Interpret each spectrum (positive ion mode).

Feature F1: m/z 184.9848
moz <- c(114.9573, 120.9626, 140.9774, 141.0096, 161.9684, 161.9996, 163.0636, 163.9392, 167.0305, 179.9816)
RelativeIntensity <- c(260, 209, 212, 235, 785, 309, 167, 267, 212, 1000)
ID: Reads as inorganic or metal-containing ion. This scan alone may not settle the call. RT 0.8 min.

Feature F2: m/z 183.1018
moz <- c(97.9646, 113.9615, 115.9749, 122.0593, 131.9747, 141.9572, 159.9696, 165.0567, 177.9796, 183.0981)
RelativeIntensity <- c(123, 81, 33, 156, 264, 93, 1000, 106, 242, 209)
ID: Reads as inorganic or metal-containing ion. RT 1.1 min.

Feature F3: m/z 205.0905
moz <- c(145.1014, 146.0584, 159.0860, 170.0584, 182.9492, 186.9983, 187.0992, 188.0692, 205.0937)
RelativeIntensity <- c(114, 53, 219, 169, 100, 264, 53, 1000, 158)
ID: Neutral losses: CH2O2 to 159.0860. By mass alone: 145.1014 C11H13+. RT 1.2 min.

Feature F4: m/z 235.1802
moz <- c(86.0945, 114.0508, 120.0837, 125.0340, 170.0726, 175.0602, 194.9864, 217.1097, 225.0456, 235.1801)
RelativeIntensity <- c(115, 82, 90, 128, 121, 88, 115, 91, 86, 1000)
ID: Tentative composition C14H23N2O+. This scan alone may not settle the call. RT 1.3 min.

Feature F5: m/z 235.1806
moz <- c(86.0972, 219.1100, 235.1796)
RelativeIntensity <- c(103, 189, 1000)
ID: Tentative composition C14H23N2O+. This scan alone may not settle the call. RT 1.6 min.

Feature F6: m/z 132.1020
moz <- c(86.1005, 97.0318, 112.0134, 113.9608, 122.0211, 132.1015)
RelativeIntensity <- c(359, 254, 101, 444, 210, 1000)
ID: The ion is C6H14NO2+. RT 1.7 min.

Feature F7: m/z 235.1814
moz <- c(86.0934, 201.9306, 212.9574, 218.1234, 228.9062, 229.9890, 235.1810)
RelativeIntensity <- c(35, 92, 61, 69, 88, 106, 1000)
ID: Tentative composition C14H23N2O+. This scan alone may not settle the call. RT 1.8 min.

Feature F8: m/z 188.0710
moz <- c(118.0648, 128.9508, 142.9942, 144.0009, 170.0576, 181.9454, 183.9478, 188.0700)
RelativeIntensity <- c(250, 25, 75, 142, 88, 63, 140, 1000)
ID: The ion is C11H10NO2+. RT 1.8 min.

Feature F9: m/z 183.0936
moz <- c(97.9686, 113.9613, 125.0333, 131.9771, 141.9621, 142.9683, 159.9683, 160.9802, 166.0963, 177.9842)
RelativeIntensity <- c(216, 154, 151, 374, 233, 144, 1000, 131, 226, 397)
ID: Reads as inorganic or metal-containing ion. This scan alone may not settle the call. RT 1.8 min.

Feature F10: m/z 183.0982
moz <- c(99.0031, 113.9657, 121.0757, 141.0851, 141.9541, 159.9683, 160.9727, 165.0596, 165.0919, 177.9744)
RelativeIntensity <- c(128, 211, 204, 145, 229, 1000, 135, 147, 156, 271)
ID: Reads as inorganic or metal-containing ion. RT 1.8 min.

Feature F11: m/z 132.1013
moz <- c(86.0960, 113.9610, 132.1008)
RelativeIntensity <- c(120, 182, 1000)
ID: Tentative composition C6H14NO2+. This scan alone may not settle the call. RT 2.1 min.

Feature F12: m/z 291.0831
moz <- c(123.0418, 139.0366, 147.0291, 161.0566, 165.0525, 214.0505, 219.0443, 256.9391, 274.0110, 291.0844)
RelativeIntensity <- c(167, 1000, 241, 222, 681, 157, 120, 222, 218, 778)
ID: Candidate ion formulas, none certain: C13H16NaO6+ (59% of fragment height). RT 2.3 min.

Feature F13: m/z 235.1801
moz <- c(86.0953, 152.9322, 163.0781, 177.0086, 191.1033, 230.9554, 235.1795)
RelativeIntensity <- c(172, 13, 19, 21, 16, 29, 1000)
label <- c("C5H12N+ (C9H11NO lost)", NA, NA, NA, NA, NA, "precursor")
ID: C14H23N2O+; most likely C14H22N2O as [M+H]+. No structure assigned. Class: Benzene and substituted derivatives. RT 2.5 min.

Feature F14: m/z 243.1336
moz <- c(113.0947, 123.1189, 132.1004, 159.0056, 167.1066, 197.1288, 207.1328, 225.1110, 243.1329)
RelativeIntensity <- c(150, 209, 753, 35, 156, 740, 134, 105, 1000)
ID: The ion is C11H19N2O4+. This scan alone may not settle the call. RT 2.6 min.

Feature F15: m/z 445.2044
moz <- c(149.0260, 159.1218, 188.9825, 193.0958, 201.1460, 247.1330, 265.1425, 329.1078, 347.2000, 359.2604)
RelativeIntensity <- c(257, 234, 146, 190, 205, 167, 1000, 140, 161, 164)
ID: The ion is C21H33O10+. This scan alone may not settle the call. Much of the strong signal is not assigned to this ion. RT 2.7 min.

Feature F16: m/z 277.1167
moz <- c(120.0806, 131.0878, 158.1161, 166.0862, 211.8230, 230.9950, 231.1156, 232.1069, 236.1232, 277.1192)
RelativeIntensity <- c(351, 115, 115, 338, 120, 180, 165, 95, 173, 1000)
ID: Tentative composition C14H17N2O4+. This scan alone may not settle the call. RT 2.7 min.

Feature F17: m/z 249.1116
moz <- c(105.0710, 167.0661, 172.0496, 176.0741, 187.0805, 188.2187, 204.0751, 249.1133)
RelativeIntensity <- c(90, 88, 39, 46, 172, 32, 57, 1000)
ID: The ion is C14H17O4+. This scan alone may not settle the call. RT 2.9 min.

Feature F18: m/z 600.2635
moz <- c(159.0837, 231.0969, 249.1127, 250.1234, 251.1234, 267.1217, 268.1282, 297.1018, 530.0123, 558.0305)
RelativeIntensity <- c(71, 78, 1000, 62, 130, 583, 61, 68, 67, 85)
label <- c(NA, NA, "C14H17O4+", "C17H16NO+", NA, "C14H19O5+", NA, NA, NA, NA)
ID: [M+NH4]+ of C28H38O13; a weak lead is Lyoniresinol 9'-glucoside, COc1cc(C2c3c(cc(OC)c(O)c3OC)CC(CO)C2COC2OC(CO)C(O)C(O)C2O)cc(OC)c1O or something close to it. Class: Lignan glycosides. RT 2.9 min.
Candidates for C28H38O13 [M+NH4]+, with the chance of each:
Lyoniresinol 9'-glucoside, COc1cc(C2c3c(cc(OC)c(O)c3OC)CC(CO)C2COC2OC(CO)C(O)C(O)C2O)cc(OC)c1O 0.55
Lyoniresinol 9-glucoside, COc1cc(C2c3c(cc(OC)c(O)c3OC)CC(COC3OC(CO)C(O)C(O)C3O)C2CO)cc(OC)c1O 0.17
other 0.28

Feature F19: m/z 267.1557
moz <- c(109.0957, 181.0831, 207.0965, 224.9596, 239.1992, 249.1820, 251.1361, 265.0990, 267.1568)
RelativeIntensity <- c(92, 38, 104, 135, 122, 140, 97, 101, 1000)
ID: Tentative composition C13H24NaO4+. This scan alone may not settle the call. RT 3.0 min.

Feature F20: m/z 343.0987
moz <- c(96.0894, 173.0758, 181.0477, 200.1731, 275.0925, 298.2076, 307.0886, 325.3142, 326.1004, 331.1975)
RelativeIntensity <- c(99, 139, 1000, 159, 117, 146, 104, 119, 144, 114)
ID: Tentative composition C13H20NaO9+. This scan alone may not settle the call. RT 3.0 min.

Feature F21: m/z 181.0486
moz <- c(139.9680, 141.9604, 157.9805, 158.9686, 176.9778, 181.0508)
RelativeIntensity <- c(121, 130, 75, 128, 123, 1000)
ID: The ion is C9H9O4+. This scan alone may not settle the call. RT 3.0 min.

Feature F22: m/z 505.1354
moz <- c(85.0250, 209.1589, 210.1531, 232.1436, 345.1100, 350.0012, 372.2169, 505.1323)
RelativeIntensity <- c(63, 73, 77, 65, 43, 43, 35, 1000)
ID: Tentative composition C22H26NaO12+. This scan alone may not settle the call. RT 3.0 min.

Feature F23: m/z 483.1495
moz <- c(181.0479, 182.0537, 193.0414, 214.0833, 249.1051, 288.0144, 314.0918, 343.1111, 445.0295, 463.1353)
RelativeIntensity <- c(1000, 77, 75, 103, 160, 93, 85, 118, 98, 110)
label <- c("C9H9O4+", NA, NA, "C10H14O5+•", NA, NA, NA, NA, NA, NA)
ID: Tentative composition C22H27O12+. This ion alone may not settle the call. RT 3.0 min.

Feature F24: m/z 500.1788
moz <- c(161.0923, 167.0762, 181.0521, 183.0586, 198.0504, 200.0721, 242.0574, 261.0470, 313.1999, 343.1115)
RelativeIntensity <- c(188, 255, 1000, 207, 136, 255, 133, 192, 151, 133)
label <- c(NA, NA, "C12H7NO+•", NA, NA, NA, "C14H10O4+•", NA, NA, NA)
ID: Tentative composition C22H30NO12+. This scan alone may not settle the call. RT 3.1 min.

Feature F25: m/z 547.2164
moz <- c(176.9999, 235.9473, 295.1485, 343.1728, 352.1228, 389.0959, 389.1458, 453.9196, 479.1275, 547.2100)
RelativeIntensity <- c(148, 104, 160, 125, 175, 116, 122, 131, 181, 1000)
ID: Tentative composition C26H36NaO11+. This ion alone may not settle the call. RT 3.1 min.

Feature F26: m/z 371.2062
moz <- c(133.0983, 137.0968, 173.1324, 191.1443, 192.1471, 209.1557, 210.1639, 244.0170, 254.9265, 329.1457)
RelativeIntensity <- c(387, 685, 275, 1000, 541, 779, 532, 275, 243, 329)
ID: The ion is C19H31O7+. Much of the strong signal is not assigned to this ion. RT 3.2 min.

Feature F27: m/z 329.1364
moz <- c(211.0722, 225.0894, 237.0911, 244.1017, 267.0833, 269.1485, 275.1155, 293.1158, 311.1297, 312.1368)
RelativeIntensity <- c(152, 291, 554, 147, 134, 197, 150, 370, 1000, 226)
label <- c(NA, "C15H13O2+ (C4H8O3 lost)", "C16H13O2+ (C3H8O3 lost)", NA, NA, NA, NA, "C19H17O3+ (2 H2O lost)", "C19H19O4+ (H2O lost)", "C19H20O4+•")
ID: C19H21O5+; most likely C19H20O5 as [M+H]+. No structure assigned. This scan alone may not settle the call. RT 3.2 min.

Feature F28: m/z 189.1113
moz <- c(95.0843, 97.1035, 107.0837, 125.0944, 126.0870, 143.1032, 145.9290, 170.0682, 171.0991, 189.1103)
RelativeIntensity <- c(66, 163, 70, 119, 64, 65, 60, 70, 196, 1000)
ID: The ion is C9H17O4+. This scan alone may not settle the call. RT 3.3 min.

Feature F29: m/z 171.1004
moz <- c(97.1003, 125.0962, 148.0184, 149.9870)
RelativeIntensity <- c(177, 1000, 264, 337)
label <- c("C7H13+ (C2H2O3 lost)", "C8H13O+ (CH2O2 lost)", NA, NA)
ID: The ion is C9H15O3+. This scan alone may not settle the call. RT 3.3 min.

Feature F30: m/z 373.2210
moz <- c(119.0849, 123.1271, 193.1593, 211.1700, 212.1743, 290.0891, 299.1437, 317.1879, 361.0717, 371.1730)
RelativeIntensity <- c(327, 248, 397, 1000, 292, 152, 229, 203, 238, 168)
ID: The ion is C19H33O7+. RT 3.3 min.

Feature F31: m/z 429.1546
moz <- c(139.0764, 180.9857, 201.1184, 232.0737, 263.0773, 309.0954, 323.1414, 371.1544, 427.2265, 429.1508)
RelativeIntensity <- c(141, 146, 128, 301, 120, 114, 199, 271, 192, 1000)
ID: Tentative composition C21H26NaO8+. This scan alone may not settle the call. RT 3.3 min.

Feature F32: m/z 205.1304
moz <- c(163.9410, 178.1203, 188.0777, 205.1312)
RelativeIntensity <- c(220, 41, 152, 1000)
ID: The ion is C10H18N2NaO+. This ion alone may not settle the call. RT 3.4 min.

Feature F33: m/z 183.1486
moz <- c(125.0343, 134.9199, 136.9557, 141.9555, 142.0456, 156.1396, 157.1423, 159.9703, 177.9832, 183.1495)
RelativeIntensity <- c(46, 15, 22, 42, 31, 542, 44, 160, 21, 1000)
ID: The ion is C10H19N2O+. This scan alone may not settle the call. RT 3.4 min.

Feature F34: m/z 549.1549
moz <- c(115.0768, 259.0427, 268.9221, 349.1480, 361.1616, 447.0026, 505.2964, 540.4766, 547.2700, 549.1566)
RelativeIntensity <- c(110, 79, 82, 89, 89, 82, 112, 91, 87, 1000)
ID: Tentative composition C24H30NaO13+. This scan alone may not settle the call. RT 3.4 min.

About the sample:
Source: Homo sapiens
Mass spectrometer: maXis
Preparation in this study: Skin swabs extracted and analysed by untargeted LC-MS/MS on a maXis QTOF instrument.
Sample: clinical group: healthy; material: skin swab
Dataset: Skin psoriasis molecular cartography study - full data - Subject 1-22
